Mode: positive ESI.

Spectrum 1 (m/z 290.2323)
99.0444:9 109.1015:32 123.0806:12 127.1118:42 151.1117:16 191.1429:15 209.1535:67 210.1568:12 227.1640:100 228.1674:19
C15H32NO4+; most likely C15H28O4 as [M+NH4]+. No structure assigned. RT = 155 s

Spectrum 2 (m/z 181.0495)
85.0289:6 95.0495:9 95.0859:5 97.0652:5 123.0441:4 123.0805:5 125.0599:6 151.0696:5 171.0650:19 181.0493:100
Precursor loses C3H2O3 to 95.0495. Tentatively Syringic acid, COc1cc(C(=O)O)cc(OC)c1O (C9H10O5, [M+H-H2O]+). RT = 156 s.
Structure candidates for C9H10O5 [M+H-H2O]+, most likely first: Syringic acid, COc1cc(C(=O)O)cc(OC)c1O: 0.56 | 3-Hydroxy-4,5-dimethoxybenzoic acid, COc1cc(C(=O)O)cc(O)c1OC: 0.04 | other: 0.40

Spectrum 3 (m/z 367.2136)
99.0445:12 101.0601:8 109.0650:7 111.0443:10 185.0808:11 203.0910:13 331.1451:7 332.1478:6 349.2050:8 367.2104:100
Precursor loses H2O to 349.2050. Ion formula probably C20H31O6+. This scan alone may not settle the call. RT = 156 s

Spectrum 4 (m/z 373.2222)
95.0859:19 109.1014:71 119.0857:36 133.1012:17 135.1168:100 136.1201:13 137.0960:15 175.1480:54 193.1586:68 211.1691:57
Precursor loses C6H10O5 to 211.1691, C6H12O6 to 193.1586. C19H33O7+; most likely C19H32O7 as [M+H]+. No structure assigned. RT = 165 s.
Structure candidates for C19H32O7 [M+H]+, most likely first: CC1=CC(=O)CC(C)(C)C1CCC(C)OC1OC(CO)C(O)C(O)C1O: 0.12 | other: 0.88

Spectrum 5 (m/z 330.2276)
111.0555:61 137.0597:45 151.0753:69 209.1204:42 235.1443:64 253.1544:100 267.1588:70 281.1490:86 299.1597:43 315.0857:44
Ion formula probably C17H32NO5+. This scan alone may not settle the call. Some main peaks are unassigned, so the spectrum may be mixed. RT = 167 s

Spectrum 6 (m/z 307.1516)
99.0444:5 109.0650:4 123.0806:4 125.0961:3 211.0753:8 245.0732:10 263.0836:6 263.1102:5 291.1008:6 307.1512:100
C15H24NaO5+; most likely C15H24O5 as [M+Na]+. No structure assigned. RT = 168 s

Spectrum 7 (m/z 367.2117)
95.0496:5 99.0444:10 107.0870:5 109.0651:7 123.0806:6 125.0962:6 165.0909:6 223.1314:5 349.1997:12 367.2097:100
By mass alone: 109.0651 C7H9O+, 99.0444 C5H7O2+, 95.0496 C6H7O+. No formula scored well. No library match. RT = 168 s

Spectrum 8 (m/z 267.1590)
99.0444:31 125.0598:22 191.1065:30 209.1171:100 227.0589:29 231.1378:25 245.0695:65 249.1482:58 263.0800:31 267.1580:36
Precursor loses H2O to 249.1482, 2 H2O to 231.1378. C15H23O4+; most likely C15H22O4 as [M+H]+. No structure assigned. RT = 170 s

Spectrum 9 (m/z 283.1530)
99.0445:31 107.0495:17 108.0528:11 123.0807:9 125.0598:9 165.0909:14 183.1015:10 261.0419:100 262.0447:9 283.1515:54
By mass alone: 107.0495 C7H7O+, 99.0445 C5H7O2+. No formula scored well. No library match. RT = 170 s

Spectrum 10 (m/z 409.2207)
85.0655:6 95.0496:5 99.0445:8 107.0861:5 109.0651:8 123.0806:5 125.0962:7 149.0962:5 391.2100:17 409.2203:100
Precursor loses H2O to 391.2100. C20H34NaO7+; most likely C20H34O7 as [M+Na]+. No structure assigned. RT = 172 s

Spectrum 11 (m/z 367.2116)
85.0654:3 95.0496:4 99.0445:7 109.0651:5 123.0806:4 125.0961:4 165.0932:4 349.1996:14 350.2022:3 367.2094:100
Ion formula probably C18H32NaO6+. RT = 174 s

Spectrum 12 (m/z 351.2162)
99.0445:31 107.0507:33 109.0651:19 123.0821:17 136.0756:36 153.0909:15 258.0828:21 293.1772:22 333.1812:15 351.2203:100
By mass alone: 109.0651 C7H9O+, 99.0445 C5H7O2+. No formula scored well. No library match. RT = 174 s

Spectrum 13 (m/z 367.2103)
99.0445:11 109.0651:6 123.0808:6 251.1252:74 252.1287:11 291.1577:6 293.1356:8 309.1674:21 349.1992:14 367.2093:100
Probably not a sample metabolite as such: magnesium adduct ion, MgC16H36O5Cl+. RT = 179 s

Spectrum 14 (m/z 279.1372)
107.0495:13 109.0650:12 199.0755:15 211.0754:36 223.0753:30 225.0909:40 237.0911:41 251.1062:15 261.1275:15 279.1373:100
Precursor loses C2H4 to 251.1062, C3H6 to 237.0911, C4H8 to 223.0753, C5H8 to 211.0754. C19H19O2+; most likely C19H18O2 as [M+H]+. No structure assigned. RT = 181 s.
Structure candidates for C19H18O2 [M+H]+, most likely first: Oc1ccc2cc1-c1cc(ccc1O)CCC=CC=CC2: 0.20 | Oc1ccc2cc1Oc1ccc(cc1)CCC=CC=CC2: 0.08 | other: 0.72

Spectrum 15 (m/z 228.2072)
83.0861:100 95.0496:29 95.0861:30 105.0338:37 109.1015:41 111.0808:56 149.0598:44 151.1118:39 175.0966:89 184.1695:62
Ion formula probably C12H26N3O+. This scan alone may not settle the call. RT = 181 s

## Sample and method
Listed for the study as a whole: Homo sapiens, environmental samples
Mass spectrometer: Orbitrap (Q-Exactive)
Study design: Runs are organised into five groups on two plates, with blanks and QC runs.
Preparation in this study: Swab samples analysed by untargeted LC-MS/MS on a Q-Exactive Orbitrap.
Material: swab
